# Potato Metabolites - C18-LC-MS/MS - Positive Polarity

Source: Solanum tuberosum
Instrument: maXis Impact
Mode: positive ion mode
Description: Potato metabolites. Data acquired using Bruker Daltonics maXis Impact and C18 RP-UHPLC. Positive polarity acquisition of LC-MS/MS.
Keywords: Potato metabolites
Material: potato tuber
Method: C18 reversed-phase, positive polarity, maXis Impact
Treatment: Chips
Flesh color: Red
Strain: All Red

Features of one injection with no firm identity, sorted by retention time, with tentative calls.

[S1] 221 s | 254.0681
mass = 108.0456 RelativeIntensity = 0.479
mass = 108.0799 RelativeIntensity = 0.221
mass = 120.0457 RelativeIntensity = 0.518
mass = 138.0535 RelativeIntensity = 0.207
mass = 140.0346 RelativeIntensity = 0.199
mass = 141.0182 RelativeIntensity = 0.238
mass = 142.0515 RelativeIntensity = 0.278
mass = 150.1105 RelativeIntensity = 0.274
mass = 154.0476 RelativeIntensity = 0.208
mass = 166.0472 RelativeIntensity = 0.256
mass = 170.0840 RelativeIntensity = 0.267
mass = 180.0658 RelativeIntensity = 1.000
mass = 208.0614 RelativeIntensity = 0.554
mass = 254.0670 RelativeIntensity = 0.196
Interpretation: Neutral losses: CH2O2 to 208.0614. Low-mass fragments fit 140.0346 C6H6NO3+.

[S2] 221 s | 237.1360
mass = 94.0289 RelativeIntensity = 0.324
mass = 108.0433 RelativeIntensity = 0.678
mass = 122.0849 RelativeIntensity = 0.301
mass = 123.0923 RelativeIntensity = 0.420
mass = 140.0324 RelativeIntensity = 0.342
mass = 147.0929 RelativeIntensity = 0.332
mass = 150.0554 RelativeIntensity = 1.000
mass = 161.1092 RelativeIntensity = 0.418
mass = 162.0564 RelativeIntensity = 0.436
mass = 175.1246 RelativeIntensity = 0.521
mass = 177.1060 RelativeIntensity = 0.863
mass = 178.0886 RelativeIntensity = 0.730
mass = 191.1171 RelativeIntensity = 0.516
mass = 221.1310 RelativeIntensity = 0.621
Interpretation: Tentative composition C11H17N4O2+. This spectrum alone may not be enough to confirm it.

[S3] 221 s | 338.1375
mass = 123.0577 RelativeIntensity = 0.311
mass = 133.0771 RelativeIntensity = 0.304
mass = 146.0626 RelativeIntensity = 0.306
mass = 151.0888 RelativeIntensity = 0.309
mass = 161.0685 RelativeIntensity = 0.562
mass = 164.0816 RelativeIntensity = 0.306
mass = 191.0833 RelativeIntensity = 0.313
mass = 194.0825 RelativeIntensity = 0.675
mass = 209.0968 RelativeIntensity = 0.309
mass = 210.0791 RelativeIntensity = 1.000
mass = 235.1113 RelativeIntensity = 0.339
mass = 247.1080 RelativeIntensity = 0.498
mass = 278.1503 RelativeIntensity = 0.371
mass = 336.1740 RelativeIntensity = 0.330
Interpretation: Tentative composition C15H20N3O6+. This scan alone may not settle the call. Confidence 0.72.
Fragment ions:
  133.0771 C8H9N2+
  164.0816 C8H10N3O+
  194.0825 C10H12NO3+
  210.0791 C13H10N2O+•
  247.1080 C13H15N2O3+ (loss of C2H5NO3)

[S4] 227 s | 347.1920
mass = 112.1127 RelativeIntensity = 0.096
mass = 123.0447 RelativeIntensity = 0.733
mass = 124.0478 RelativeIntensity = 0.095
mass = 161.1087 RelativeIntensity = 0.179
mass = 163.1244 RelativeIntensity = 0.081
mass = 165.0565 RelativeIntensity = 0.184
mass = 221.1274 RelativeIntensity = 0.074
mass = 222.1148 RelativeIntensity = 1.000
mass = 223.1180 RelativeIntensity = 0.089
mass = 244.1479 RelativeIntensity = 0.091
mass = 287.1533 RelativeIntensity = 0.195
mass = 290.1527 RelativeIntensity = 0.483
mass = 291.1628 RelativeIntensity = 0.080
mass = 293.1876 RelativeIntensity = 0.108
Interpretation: Low-mass fragments fit 123.0447 C7H7O2+, 112.1127 C7H14N+.

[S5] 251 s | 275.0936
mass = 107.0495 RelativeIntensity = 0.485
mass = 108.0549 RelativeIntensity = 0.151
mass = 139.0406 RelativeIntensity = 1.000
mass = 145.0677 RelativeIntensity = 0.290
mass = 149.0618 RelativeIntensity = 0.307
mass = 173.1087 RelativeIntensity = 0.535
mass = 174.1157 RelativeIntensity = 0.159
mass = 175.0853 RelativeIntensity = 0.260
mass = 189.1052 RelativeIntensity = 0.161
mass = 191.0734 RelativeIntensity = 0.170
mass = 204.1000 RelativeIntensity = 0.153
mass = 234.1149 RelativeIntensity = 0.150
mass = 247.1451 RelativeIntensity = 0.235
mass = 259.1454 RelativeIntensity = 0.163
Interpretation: Not annotated.

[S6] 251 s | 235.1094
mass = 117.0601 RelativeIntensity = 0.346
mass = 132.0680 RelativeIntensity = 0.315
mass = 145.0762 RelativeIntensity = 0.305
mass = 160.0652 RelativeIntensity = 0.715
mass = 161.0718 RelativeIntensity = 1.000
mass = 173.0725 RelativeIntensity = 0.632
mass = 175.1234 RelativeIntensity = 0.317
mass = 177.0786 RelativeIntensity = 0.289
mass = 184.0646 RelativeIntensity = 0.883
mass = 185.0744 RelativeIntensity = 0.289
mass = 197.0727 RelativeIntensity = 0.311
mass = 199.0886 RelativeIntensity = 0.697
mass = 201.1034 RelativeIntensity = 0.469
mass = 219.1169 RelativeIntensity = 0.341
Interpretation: Neutral losses: 2 H2O to 199.0886.

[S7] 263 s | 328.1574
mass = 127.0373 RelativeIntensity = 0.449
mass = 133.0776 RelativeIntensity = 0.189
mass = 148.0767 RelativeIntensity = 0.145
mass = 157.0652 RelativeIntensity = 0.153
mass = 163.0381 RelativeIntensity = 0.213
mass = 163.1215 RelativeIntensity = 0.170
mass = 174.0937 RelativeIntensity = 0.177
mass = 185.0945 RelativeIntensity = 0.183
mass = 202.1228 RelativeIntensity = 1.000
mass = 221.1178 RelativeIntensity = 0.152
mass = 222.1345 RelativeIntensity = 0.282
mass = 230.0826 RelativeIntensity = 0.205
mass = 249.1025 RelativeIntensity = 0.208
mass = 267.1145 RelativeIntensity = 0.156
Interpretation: Not annotated.

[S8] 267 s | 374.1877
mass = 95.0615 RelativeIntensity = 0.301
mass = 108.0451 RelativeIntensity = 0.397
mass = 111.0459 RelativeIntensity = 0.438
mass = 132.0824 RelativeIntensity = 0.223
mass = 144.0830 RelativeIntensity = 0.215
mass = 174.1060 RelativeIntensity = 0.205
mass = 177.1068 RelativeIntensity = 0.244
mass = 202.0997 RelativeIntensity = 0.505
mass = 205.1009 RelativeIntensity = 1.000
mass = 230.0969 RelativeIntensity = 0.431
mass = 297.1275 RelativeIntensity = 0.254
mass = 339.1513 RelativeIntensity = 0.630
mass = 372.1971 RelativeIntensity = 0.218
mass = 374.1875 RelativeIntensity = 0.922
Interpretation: Neutral losses: H2O + NH3 to 339.1513. Low-mass fragments fit 108.0451 C6H6NO+, 95.0615 C5H7N2+.

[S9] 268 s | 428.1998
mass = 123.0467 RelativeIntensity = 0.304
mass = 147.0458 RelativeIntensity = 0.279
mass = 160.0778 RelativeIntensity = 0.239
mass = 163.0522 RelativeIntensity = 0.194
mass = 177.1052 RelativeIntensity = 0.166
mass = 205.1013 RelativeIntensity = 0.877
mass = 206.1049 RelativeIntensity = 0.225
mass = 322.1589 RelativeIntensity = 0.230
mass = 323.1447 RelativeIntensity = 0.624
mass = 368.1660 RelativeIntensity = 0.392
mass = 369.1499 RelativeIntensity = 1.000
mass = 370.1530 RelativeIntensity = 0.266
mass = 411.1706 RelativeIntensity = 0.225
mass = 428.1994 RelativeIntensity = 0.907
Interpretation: Candidate ion formulas, none certain: C23H30N3O3S+ (score 0.81, explains 88%). Top candidate: [M+H]+ of C23H29N3O3S. Under C23H30N3O3S+: peaks explained: 411.1706 C23H27N2O3S+, 369.1499 C22H25O3S+, 368.1660 C22H26NO2S+, 322.1589 C16H24N3O2S+, 177.1052 C7H17N2OS+, 163.0522 C5H11N2O2S+, 160.0778 C7H14NOS+, 123.0467 C4H11O2S+.

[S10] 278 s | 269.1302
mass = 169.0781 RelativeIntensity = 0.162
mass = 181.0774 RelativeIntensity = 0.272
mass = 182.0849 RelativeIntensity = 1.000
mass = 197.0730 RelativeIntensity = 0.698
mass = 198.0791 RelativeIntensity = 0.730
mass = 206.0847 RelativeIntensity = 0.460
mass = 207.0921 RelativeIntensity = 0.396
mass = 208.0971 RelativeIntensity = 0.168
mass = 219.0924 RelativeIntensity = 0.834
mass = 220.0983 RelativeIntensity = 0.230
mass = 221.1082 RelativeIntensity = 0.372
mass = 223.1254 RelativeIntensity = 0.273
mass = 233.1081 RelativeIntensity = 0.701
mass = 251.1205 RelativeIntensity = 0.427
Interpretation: [M+H]+ of C16H16N2O2; a weak lead is 5-(9H-pyrido[3,4-b]indol-1-yl)pent-2-ene-1,5-diol, OCC=CCC(O)c1nccc2c1[nH]c1ccccc12 or something close to it. Likely class: Harmala alkaloids. Confidence 0.50.
Possible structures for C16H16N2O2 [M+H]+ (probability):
  5-(9H-pyrido[3,4-b]indol-1-yl)pent-2-ene-1,5-diol, OCC=CCC(O)c1nccc2c1[nH]c1ccccc12, p=0.40
  [(2R,5S)-5-(9H-pyrido[3,4-b]indol-1-yl)oxolan-2-yl]methanol, OCC1CCC(c2nccc3c2[nH]c2ccccc23)O1, p=0.08
  C=C(CO)CC(O)c1nccc2c1[nH]c1ccccc12 (in silico), p=0.04
  something else, p=0.48
Fragment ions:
  182.0849 C12H10N2+•
  198.0791 C12H10N2O+•
  206.0847 C14H10N2+•
  207.0921 C14H11N2+ (loss of C2H6O2)
  219.0924 C15H11N2+ (loss of CH6O2)
  221.1082 C15H13N2+ (loss of CH4O2)
  233.1081 C16H13N2+ (loss of 2 H2O)

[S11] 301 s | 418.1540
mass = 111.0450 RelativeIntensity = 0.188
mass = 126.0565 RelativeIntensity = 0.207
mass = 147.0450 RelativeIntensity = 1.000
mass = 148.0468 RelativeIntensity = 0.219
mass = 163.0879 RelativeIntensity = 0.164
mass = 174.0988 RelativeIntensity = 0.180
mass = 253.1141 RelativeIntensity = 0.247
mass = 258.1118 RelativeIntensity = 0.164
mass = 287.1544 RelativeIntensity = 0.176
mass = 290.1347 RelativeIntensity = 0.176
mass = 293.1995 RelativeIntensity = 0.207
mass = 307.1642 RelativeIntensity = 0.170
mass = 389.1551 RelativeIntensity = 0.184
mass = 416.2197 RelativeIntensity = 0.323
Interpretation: Low-mass fragments fit 111.0450 C6H7O2+.

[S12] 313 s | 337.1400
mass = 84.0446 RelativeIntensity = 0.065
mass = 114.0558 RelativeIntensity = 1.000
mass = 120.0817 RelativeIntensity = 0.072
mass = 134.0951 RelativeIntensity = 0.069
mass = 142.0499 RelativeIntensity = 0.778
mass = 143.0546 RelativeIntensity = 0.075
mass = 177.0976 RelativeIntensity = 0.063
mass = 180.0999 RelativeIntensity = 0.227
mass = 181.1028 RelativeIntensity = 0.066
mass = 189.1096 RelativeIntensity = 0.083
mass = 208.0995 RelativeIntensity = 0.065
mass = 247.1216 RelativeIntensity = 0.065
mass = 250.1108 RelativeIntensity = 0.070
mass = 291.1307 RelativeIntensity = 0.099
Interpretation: Low-mass fragments fit 142.0499 C6H8NO3+, 120.0817 C8H10N+, 114.0558 C5H8NO2+, 84.0446 C4H6NO+.

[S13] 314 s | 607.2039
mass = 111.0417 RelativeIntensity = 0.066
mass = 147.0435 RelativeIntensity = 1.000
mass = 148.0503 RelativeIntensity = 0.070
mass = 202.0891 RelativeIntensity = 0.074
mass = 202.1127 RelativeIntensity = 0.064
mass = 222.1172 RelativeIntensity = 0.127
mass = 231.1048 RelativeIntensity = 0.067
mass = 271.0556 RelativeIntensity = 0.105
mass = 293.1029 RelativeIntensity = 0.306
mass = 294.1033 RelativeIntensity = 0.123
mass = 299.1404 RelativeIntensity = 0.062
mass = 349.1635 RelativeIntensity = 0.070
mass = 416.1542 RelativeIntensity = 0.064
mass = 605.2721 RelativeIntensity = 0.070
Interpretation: Tentative composition C29H35O14+. Confidence 0.78.
Fragment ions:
  147.0435 C9H7O2+
  293.1029 C15H17O6+
  349.1635 C19H25O6+

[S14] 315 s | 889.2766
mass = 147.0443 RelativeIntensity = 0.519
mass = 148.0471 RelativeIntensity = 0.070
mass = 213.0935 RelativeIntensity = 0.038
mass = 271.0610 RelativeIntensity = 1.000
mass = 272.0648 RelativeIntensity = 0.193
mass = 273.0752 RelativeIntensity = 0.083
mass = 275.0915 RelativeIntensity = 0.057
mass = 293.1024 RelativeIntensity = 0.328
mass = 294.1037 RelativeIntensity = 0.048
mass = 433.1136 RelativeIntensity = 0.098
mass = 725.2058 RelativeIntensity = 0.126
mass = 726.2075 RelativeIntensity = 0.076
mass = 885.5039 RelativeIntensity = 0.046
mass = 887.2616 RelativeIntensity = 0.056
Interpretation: Tentative composition C42H49O21+. Another ion of the same compound would help confirm this. Confidence 0.59.
Fragment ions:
  147.0443 C9H7O2+
  271.0610 C15H11O5+
  273.0752 C15H13O5+
  275.0915 C15H15O5+
  293.1024 C15H17O6+
  433.1136 C21H21O10+
  725.2058 C36H37O16+

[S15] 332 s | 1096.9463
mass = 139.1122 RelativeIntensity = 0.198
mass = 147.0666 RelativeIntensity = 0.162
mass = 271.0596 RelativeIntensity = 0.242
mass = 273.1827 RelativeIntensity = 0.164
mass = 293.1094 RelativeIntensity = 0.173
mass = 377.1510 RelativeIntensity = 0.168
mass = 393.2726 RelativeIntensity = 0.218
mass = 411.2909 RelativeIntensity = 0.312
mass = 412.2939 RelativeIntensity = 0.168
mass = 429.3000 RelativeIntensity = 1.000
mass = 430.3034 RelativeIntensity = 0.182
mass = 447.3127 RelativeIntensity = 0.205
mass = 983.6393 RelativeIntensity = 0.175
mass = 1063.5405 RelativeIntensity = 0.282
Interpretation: Low-mass fragments fit 139.1122 C9H15O+.

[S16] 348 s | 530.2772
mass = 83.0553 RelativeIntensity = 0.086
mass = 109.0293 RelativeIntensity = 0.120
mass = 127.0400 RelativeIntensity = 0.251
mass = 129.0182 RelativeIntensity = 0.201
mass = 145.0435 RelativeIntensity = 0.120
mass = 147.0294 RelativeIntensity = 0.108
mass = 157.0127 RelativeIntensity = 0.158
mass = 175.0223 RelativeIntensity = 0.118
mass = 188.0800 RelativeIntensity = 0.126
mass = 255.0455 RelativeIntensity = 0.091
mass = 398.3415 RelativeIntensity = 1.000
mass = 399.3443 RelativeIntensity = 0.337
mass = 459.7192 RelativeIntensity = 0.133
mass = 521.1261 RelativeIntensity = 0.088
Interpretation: Low-mass fragments fit 109.0293 C6H5O2+.
